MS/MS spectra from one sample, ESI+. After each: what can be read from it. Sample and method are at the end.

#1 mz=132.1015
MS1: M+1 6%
{"ions": {"69.0704": 4,"86.0968": [100, "C5H12N+ (CH2O2 lost)"],"86.1178": 2,"132.1016": [4, "C6H14NO2+ (precursor)"]}}
Call: Ion C6H14NO2+, likely [M+H]+ of C6H13NO2; structure open. Likely class: Carboxylic acids and derivatives. tR 5.3 min. CE 35.
Ranked candidates for C6H13NO2 [M+H]+: Norleucine, CCCCC(N)C(=O)O, p=30%; Leucine, CC(C)CC(N)C(=O)O, p=11%; something else, p=59%

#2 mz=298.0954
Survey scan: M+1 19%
{"ions": {"53.0845": 4,"53.9793": 5,"80.0913": 6,"104.0709": [12, "C4H10NO2+ (C7H6N4OS lost)"],"104.0866": 5,"106.0641": [5, "C7H8N+ (C4H8N4O3S lost)"],"136.0615": [100, "C5H6N5+ (C6H10O3S lost)"],"144.9580": 5,"166.0730": [15, "C6H8N5O+ (C5H8O2S lost)"],"193.1391": 5}}
Call: Tentative composition C11H16N5O3S+. tR 5.3 min. CE 35.
Ranked candidates for C11H15N5O3S [M+H]+: 5'-methylthioadenosine, CSCC1OC(n2cnc3c(N)ncnc32)C(O)C1O, p=26%; something else, p=74%

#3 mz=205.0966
{"ions": {"60.0814": 11,"85.0288": [100, "C4H5O2+ (C7H8N2 lost)"],"86.0321": 35,"144.0806": 4,"144.1015": 4,"145.0494": 5,"145.1055": 3,"146.0521": 12,"146.0603": [11, "C9H8NO+ (C2H5NO lost)"],"188.0702": [19, "C11H10NO2+ (NH3 lost)"]}}
Call: Likely Tryptophan, NC(Cc1c[nH]c2ccccc12)C(=O)O (C11H12N2O2, [M+H]+). The spectrum may be mixed. tR 4.9 min. CE 35.
Ranked candidates for C11H12N2O2 [M+H]+: Tryptophan, NC(Cc1c[nH]c2ccccc12)C(=O)O, p=78%; something else, p=22%

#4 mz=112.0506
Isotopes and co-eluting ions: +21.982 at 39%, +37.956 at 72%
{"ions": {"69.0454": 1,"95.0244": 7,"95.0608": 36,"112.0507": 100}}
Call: The ion is C4H6N3O+. tR 5.0 min. CE 35.

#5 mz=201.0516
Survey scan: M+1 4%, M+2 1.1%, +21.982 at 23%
{"ions": {"71.0497": [100, "C4H7O+ (CH7O5P lost)"],"82.9897": [24, "H4O3P+ (C5H10O3 lost)"],"83.0496": [42, "C5H7O+ (H7O5P lost)"],"89.0601": [13, "C4H9O2+ (CH5O4P lost)"],"101.0599": [59, "C5H9O2+ (H5O4P lost)"],"119.0703": [69, "C5H11O3+ (*CC(CO)(CO)CO)"],"137.0806": 17,"165.0309": [5, "C5H10O4P+ (2 H2O lost)"],"201.0525": [3, "C5H14O6P+ (precursor)"]}}
Call: Likely OCC(CO)(CO)COP(O)O (C5H13O6P, [M+H]+). tR 5.2 min. CE 35.
Ranked candidates for C5H13O6P [M+H]+: OCC(CO)(CO)COP(O)O, p=72%; something else, p=28%

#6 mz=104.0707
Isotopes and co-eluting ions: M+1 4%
{"ions": {"56.0502": [31, "C3H6N+ (CH4O2 lost)"],"57.0342": [13, "C3H5O+ (CH5NO lost)"],"58.0659": 4,"61.0113": 100,"75.0446": 3,"86.0391": 3,"86.0604": [83, "C4H8NO+ (H2O lost)"],"88.9901": 3,"92.8669": 2,"104.0709": [70, "C4H10NO2+ (precursor)"]}}
Call: The ion is C4H10NO2+. tR 5.0 min. CE 35.

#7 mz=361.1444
{"ions": {"58.0658": [29, "C3H8N+"],"59.0499": [9, "C3H7O+"],"72.0814": [64, "C4H10N+"],"88.0762": [11, "C4H10NO+"],"90.0916": [47, "C4H12NO+"],"123.0110": [73, "C3H7O3S+"],"141.0215": [13, "C3H9O4S+"],"168.0685": [39, "C5H14NO3S+ (C7H15NO3S lost)"],"175.0886": 6,"212.0947": [100, "C7H18NO4S+ (C5H11NO2S lost)"]}}
Call: Tentative composition C12H29N2O6S2+. tR 4.9 min. CE 70.
Ranked candidates for C12H28N2O6S2 [M+H]+: CN(CCCCN(C)CCOS(C)(=O)=O)CCOS(C)(=O)=O, p=13%; CCN(CCCS(=O)(=O)O)CCN(CC)CCCS(=O)(=O)O, p=5%; something else, p=82%

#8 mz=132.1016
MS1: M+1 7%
{"ions": {"69.0705": [5, "C5H9+ (CH5NO2 lost)"],"86.0758": 2,"86.0968": [100, "C5H12N+ (CH2O2 lost)"],"132.1016": [4, "C6H14NO2+ (precursor)"]}}
Call: Ion C6H14NO2+, likely [M+H]+ of C6H13NO2; structure open. Likely class: Carboxylic acids and derivatives. tR 5.0 min. CE 35.
Ranked candidates for C6H13NO2 [M+H]+: Leucine, CC(C)CC(N)C(=O)O, p=32%; Isoleucine, CCC(C)C(N)C(=O)O, p=8%; Norleucine, CCCCC(N)C(=O)O, p=3%; something else, p=57%

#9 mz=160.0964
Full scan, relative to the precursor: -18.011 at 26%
{"ions": {"72.0447": [18, "C3H6NO+ (C4H8O2 lost)"],"84.0447": [93, "C4H6NO+ (C3H8O2 lost)"],"84.0496": 15,"98.0602": [17, "C5H8NO+ (C2H6O2 lost)"],"98.0967": [29, "C6H12N+ (CH2O3 lost)"],"110.0175": 16,"116.0705": [100, "C5H10NO2+ (C2H4O lost)"],"130.0497": [39, "C5H8NO3+ (C2H6 lost)"]}}
Call: Ion C7H14NO3+, likely [M+H]+ of C7H13NO3; structure open. tR 5.4 min. CE 35.
Ranked candidates for C7H13NO3 [M+H]+: 3-hydroxy-2-(prop-2-enylamino)butanoic acid, C=CCNC(C(=O)O)C(C)O, p=7%; 1-(1-hydroxyethyl)pyrrolidine-2-carboxylic acid, CC(O)N1CCCC1C(=O)O, p=4%; something else, p=89%

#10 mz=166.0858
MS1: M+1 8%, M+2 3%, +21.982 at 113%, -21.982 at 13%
{"ions": {"73.0653": [4, "C4H9O+ (C5H3NO lost)"],"74.0609": 1,"118.0862": 1,"120.0807": [20, "C8H10N+ (CH2O2 lost)"],"121.0885": [5, "C8H11N+•"],"124.0871": 3,"131.0490": 1,"149.0228": 1,"151.0622": 1,"166.0859": [100, "C9H12NO2+ (precursor)"]}}
Call: Tentatively 2-(4-aminophenyl)propanoic acid, CC(C(=O)O)c1ccc(N)cc1 (C9H11NO2, [M+H]+). tR 5.4 min. CE 35.
Ranked candidates for C9H11NO2 [M+H]+: 2-(4-aminophenyl)propanoic acid, CC(C(=O)O)c1ccc(N)cc1, p=58%; Phenylalanine, NC(Cc1ccccc1)C(=O)O, p=4%; something else, p=38%

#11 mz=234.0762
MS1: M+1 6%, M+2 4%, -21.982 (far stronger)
{"ions": {"112.0733": [12, "C4H11NNaO+ (C3H6O3S lost)"],"144.9926": [100, "C3H6NaO3S+ (C4H11NO lost)"],"155.0704": 3,"163.0037": [5, "C3H8NaO4S+ (C4H9N lost)"],"173.0808": 5,"217.1071": 4,"234.0760": [34, "C7H17NNaO4S+ (precursor)"]}}
Call: Tentatively C[N+](C)(CCO)CCCS(=O)(=O)[O-] (C7H17NO4S, [M+Na]+). tR 5.2 min. CE 35.
Ranked candidates for C7H17NO4S [M+Na]+: C[N+](C)(CCO)CCCS(=O)(=O)[O-], p=59%; something else, p=41%

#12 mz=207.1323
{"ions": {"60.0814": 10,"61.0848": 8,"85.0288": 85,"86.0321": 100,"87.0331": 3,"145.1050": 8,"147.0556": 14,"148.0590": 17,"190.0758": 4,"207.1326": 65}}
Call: Losses from the precursor: C3H9N to 148.0590. tR 4.9 min. CE 35.

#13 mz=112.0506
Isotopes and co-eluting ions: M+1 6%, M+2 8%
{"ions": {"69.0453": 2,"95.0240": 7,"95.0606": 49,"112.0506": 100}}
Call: The ion is C4H6N3O+. tR 5.4 min. CE 35.

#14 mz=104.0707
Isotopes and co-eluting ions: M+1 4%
{"ions": {"56.0503": 3,"57.0342": [16, "C3H5O+ (CH5NO lost)"],"58.0658": [100, "C3H8N+ (CH2O2 lost)"],"61.0113": 11,"75.0446": 4,"86.0604": [80, "C4H8NO+ (H2O lost)"],"104.0708": [99, "C4H10NO2+ (precursor)"]}}
Call: Tentatively 3-aminoisobutanoic acid, CC(CN)C(=O)O (C4H9NO2, [M+H]+). tR 5.3 min. CE 35.
Ranked candidates for C4H9NO2 [M+H]+: 3-aminoisobutanoic acid, CC(CN)C(=O)O, p=70%; something else, p=30%

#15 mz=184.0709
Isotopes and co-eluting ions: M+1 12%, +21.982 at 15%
{"ions": {"95.0608": [6, "C5H7N2+ (C2H3NO3 lost)"],"110.0714": [100, "C5H8N3+ histidine immonium"],"124.9993": 4,"138.0670": 3,"148.0846": 3,"156.0765": [85, "C6H10N3O2+ (CO lost)"],"166.0622": 4,"184.0734": [22, "C7H10N3O3+ (precursor)"]}}
Call: Likely 2-formamido-3-(1H-imidazol-5-yl)propanoic acid, O=CNC(Cc1cnc[nH]1)C(=O)O (C7H9N3O3, [M+H]+). Likely class: Carboxylic acids and derivatives. tR 5.3 min. CE 35.
Ranked candidates for C7H9N3O3 [M+H]+: 2-formamido-3-(1H-imidazol-5-yl)propanoic acid, O=CNC(Cc1cnc[nH]1)C(=O)O, p=75%; something else, p=25%

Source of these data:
Organism: Mus musculus
Instrument: Thermo Q Exactive Orbitrap
Preparation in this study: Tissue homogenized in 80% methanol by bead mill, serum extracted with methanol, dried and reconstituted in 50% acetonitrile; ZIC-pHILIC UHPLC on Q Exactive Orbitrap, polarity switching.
Treatment: 13C-glucose infusion of dam for 3 hours
Time: embryonic day 12
Genotype: wild type dam
Material: fetal brain
Health: normal pregnancy (euglycemic)
Title: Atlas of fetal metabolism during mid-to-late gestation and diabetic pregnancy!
